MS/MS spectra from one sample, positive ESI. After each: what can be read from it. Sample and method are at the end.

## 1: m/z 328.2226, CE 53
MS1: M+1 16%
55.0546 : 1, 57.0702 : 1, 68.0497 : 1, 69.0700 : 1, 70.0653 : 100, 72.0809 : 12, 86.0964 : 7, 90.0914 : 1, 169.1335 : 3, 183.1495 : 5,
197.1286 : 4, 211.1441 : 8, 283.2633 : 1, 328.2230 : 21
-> [M+H]+ of C16H29N3O4; a weak lead is CCC(C)C(NC(=O)C1CCCN1C(=O)C(N)C(C)C)C(=O)O or something close to it. (p = 0.52). Retention time: 436 s.
Peak assignments: 70.0653 C4H8N+; 72.0809 C4H10N+; 86.0964 C5H12N+; 183.1495 C10H19N2O+ (C6H11NO3 lost); 197.1286 C10H17N2O2+ (C6H13NO2 lost); 211.1441 C11H19N2O2+ (C5H11NO2 lost); 328.2230 C16H30N3O4+ precursor
Structure candidates for C16H29N3O4 [M+H]+, most likely first: Ile-Pro-Val, CCC(C)C(N)C(=O)N1CCCC1C(=O)NC(C(=O)O)C(C)C: 0.28; Leu-Pro-Val, CC(C)CC(N)C(=O)N1CCCC1C(=O)NC(C(=O)O)C(C)C: 0.10; CCC(C)C(NC(=O)C1CCCN1C(=O)C(N)C(C)C)C(=O)O: 0.03; none of these: 0.59

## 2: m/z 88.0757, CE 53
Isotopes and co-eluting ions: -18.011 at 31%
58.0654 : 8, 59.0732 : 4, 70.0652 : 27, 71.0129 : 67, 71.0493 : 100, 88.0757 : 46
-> C4H10NO+; most likely C4H9NO as [M+H]+. No structure assigned. (p = 0.77). Retention time: 436 s.
Peak assignments: 58.0654 C3H8N+ (CH2O lost); 70.0652 C4H8N+ (H2O lost); 71.0493 C4H7O+ (NH3 lost); 88.0757 C4H10NO+ precursor
Structure candidates for C4H9NO [M+H]+, most likely first: Isobutyramide, CC(C)C(N)=O: 0.33; Butyramide, CCCC(N)=O: 0.12; 2-ethyloxiran-2-amine, CCC1(N)CO1: 0.08; 1-amino-2-methylprop-2-en-1-ol, C=C(C)C(N)O: 0.08; none of these: 0.39

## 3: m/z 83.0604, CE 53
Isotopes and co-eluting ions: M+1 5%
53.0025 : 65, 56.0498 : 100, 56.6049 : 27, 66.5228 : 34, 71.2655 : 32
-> C4H7N2+; most likely C4H6N2 as [M+H]+. No structure assigned. Much of the strong signal is not assigned to this ion. Retention time: 439 s.

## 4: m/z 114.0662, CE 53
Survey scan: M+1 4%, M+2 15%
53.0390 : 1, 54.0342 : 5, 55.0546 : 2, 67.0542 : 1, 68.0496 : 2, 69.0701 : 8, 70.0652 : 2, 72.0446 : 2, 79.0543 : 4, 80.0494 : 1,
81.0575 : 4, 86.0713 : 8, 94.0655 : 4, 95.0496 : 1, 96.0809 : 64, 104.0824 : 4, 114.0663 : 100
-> Composition C4H8N3O+; not identified further. Retention time: 439 s.

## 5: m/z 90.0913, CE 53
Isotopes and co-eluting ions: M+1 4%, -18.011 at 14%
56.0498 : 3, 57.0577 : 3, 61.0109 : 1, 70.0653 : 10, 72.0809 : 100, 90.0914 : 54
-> Likely Dimethylethanolamine, CN(C)CCO (C4H11NO, [M+H]+). Class: Organonitrogen compounds. (p = 0.77). Retention time: 439 s.
Peak assignments: 72.0809 C4H10N+ (H2O lost); 90.0914 C4H12NO+ precursor
Structure candidates for C4H11NO [M+H]+, most likely first: Dimethylethanolamine, CN(C)CCO: 0.77; none of these: 0.23

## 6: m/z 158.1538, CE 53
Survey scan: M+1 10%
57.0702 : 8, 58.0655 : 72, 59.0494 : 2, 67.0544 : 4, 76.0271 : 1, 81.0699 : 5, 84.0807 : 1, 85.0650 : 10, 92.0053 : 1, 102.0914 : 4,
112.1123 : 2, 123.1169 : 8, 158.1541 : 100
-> Likely 2,2,6,6-Tetramethyl-4-piperidinol, CC1(C)CC(O)CC(C)(C)N1 (C9H19NO, [M+H]+). (p = 0.76). Retention time: 439 s.
Peak assignments: 57.0702 C4H9+ (C5H11NO lost); 58.0655 C3H8N+ (C6H12O lost); 67.0544 C5H7+ (C4H13NO lost); 81.0699 C6H9+ (C3H11NO lost); 85.0650 C5H9O+ (C4H11N lost); 102.0914 C5H12NO+ (C4H8 lost); 123.1169 C9H15+ (H2O + NH3 lost); 158.1541 C9H20NO+ precursor
Structure candidates for C9H19NO [M+H]+, most likely first: 2,2,6,6-Tetramethyl-4-piperidinol, CC1(C)CC(O)CC(C)(C)N1: 0.76; none of these: 0.24

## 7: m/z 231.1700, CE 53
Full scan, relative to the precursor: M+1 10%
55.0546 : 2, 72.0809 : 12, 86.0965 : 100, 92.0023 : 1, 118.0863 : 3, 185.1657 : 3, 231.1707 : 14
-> [M+H]+ of C11H22N2O3; a weak lead is H-Ile-Val-OH, CCC(C)C(N)C(=O)NC(C(=O)O)C(C)C or something close to it. Class: Carboxylic acids and derivatives. (p = 0.52). Retention time: 442 s.
Peak assignments: 72.0809 C4H10N+ (C7H13NO3 lost); 86.0965 C5H12N+ (C6H11NO3 lost); 231.1707 C11H23N2O3+ precursor
Structure candidates for C11H22N2O3 [M+H]+, most likely first: H-Ile-Val-OH, CCC(C)C(N)C(=O)NC(C(=O)O)C(C)C: 0.52; Leucylvaline, CC(C)CC(N)C(=O)NC(C(=O)O)C(C)C: 0.06; none of these: 0.42

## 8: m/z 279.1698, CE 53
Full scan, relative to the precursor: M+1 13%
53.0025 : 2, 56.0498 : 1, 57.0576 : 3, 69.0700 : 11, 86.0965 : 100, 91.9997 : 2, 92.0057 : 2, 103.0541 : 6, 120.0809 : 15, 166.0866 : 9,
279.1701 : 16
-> Likely H-Ile-Phe, CCC(C)C(N)C(=O)NC(Cc1ccccc1)C(=O)O or a close isomer (C15H22N2O3, [M+H]+). Class: Carboxylic acids and derivatives. (p = 0.75). Retention time: 442 s.
Peak assignments: 69.0700 C5H9+; 86.0965 C5H12N+ (C10H11NO3 lost); 103.0541 C8H7+ (C7H16N2O3 lost); 120.0809 C8H10N+ (C7H13NO3 lost); 166.0866 C9H12NO2+ (C6H11NO lost); 279.1701 C15H23N2O3+ precursor
Structure candidates for C15H22N2O3 [M+H]+, most likely first: H-Ile-Phe, CCC(C)C(N)C(=O)NC(Cc1ccccc1)C(=O)O: 0.75; none of these: 0.25

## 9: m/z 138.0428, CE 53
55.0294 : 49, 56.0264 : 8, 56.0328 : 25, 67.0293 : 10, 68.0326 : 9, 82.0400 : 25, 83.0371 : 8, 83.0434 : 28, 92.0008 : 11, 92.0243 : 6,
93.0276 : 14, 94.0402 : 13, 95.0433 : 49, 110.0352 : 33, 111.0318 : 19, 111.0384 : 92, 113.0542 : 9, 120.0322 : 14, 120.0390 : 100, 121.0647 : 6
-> By mass alone: 110.0352 C4H4N3O+, 94.0402 C4H4N3+, 92.0243 C4H2N3+, 82.0400 C3H4N3+, 67.0293 C3H3N2+, 55.0294 C2H3N2+. No formula scored well. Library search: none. The spectrum may be mixed. Retention time: 443 s.

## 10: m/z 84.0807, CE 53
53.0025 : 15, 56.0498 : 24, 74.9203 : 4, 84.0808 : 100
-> C5H10N+; most likely C5H9N as [M+H]+. No structure assigned. (p = 0.77) The spectrum may be mixed. Retention time: 445 s.
Peak assignments: 56.0498 C3H6N+ (C2H4 lost); 84.0808 C5H10N+ precursor
Structure candidates for C5H9N [M+H]+, most likely first: Pentanenitrile, CCCCC#N: 0.17; 2-Methylbutyronitrile, CCC(C)C#N: 0.04; none of these: 0.79

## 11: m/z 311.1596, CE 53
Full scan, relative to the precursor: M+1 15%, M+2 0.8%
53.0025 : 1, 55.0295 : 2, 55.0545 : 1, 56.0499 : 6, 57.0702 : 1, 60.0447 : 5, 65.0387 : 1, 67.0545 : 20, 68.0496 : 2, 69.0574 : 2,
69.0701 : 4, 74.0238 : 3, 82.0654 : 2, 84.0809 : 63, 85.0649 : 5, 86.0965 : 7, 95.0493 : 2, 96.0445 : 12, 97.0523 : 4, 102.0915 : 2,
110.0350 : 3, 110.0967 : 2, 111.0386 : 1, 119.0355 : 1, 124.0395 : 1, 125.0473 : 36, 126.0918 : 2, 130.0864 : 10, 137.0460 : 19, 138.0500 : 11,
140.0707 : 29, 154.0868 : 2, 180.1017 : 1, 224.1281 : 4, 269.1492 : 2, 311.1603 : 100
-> C15H23N2O5+; most likely C15H22N2O5 as [M+H]+. No structure assigned. Class: Carboxylic acids and derivatives. This scan alone may not settle the call. (p = 0.84). Retention time: 445 s.
Peak assignments: 56.0499 C3H6N+; 60.0447 C2H6NO+; 67.0545 C5H7+; 69.0701 C5H9+; 74.0238 C2H4NO2+; 84.0809 C5H10N+; 85.0649 C5H9O+; 86.0965 C5H12N+; 96.0445 C5H6NO+; 125.0473 C6H7NO2+•; 130.0864 C6H12NO2+ (C9H11NO3 lost); 140.0707 C7H10NO2+ (C8H13NO3 lost); 224.1281 C12H18NO3+ (C3H5NO2 lost); 311.1603 C15H23N2O5+ precursor

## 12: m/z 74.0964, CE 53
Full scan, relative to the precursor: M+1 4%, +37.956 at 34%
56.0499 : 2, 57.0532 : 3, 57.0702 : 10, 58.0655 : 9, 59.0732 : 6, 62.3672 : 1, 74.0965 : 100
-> Composition C4H12N+; not identified further. Class: Organonitrogen compounds. (p = 1.00). Retention time: 445 s.
Peak assignments: 57.0702 C4H9+ (NH3 lost); 58.0655 C3H8N+ (CH4 lost); 74.0965 C4H12N+ precursor
Structure candidates, most likely first: Tetramethylammonium, C[N+](C)(C)C as [M]+: 0.30; N,N-Dimethylethylamine, CCN(C)C as [M+H]+: 0.09; none of these: 0.61

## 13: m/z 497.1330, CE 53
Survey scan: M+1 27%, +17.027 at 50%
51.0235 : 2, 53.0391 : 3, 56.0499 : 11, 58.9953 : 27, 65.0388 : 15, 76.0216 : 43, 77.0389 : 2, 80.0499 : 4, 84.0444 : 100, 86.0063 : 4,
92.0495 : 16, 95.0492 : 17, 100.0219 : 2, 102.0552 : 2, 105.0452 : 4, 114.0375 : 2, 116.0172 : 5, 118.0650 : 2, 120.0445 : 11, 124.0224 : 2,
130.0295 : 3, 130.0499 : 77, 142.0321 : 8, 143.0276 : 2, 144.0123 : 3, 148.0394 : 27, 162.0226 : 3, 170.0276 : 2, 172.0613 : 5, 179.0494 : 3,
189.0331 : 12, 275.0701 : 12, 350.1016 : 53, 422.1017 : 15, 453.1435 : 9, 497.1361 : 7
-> C20H25N4O9S+; most likely C20H24N4O9S as [M+H]+. No structure assigned. Class: Carboxylic acids and derivatives. (p = 0.78). Retention time: 445 s.
Peak assignments: 56.0499 C3H6N+; 58.9953 C2H3S+; 65.0388 C5H5+; 76.0216 C2H6NS+; 80.0499 C5H6N+; 84.0444 C4H6NO+; 86.0063 C3H4NS+; 92.0495 C6H6N+; 95.0492 C6H7O+; 105.0452 C6H5N2+; 116.0172 C4H6NOS+; 120.0445 C7H6NO+; 130.0499 C5H8NO3+; 142.0321 C6H8NOS+; 148.0394 C8H6NO2+; 172.0613 C7H10NO4+; 350.1016 C12H20N3O7S+ (C8H5NO2 lost); 422.1017 C18H20N3O7S+ (C2H5NO2 lost); 453.1435 C19H25N4O7S+ (CO2 lost); 497.1361 C20H25N4O9S+ precursor

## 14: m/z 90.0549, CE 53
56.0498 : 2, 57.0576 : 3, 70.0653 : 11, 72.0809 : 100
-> Composition C3H8NO2+; not identified further. Much of the strong signal is not assigned to this ion. The spectrum may be mixed. Retention time: 446 s.

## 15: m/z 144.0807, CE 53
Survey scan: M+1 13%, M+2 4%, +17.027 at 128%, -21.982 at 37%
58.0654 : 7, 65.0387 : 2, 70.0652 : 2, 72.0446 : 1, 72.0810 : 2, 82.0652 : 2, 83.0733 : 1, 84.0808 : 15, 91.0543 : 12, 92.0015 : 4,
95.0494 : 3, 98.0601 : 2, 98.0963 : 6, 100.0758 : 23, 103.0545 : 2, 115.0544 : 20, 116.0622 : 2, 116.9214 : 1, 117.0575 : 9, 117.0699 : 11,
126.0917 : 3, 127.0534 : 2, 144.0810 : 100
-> Composition C10H10N+; not identified further. Retention time: 449 s.

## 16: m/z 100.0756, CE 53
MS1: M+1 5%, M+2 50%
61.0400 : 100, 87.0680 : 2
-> Best ion formula, uncertain: C5H10NO+. Much of the strong signal is not assigned to this ion. Retention time: 449 s.

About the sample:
MS platform: Thermo Q Exactive Orbitrap
Run details: run type: pooled QC; sample source: Quality Control; chromatography: HILIC; Merck SeQuant ZIC-HILIC (150 x 2.1 mm, 5 µm); material: Duodenum
Title: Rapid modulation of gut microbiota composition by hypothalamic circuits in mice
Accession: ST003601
